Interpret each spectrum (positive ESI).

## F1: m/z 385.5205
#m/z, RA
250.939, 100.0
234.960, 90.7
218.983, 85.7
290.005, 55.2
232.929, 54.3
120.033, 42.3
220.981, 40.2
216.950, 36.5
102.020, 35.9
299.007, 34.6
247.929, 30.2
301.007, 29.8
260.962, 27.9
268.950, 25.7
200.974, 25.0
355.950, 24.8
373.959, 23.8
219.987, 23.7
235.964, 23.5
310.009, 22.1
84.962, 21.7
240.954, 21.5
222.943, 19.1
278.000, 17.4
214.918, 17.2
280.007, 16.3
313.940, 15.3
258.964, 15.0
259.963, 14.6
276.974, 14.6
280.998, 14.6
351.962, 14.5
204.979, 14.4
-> Likely inorganic or metal-containing ion. Estimated probability 0.65. RT 13 s.

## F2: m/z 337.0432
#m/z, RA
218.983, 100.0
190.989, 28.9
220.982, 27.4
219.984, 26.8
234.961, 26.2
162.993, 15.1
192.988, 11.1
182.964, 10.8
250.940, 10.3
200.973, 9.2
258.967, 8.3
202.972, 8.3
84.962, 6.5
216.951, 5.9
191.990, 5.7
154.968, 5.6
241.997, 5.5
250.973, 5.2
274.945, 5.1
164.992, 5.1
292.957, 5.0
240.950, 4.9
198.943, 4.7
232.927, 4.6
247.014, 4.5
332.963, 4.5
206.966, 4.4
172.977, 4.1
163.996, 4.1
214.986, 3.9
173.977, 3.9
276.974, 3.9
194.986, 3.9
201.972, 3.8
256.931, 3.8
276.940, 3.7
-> Likely inorganic or metal-containing ion. Estimated probability 0.65. RT 13 s.

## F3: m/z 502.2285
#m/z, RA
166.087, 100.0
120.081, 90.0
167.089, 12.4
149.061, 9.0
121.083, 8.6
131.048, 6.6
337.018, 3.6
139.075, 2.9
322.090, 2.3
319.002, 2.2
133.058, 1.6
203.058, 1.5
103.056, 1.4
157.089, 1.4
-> Low-mass fragments fit 166.087 C9H12NO2+, 120.081 C8H10N+. Commonly read as 120.081 (phenylalanine immonium), though other structures fit. No confident formula. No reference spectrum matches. RT 32 s.

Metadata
Source given for the study: food metagenome
Instrument: maXis
Extract: ethanol
Method: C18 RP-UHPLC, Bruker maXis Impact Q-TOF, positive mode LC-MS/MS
Material: food and beverage
Dataset: Global Foodomics dataset 3500
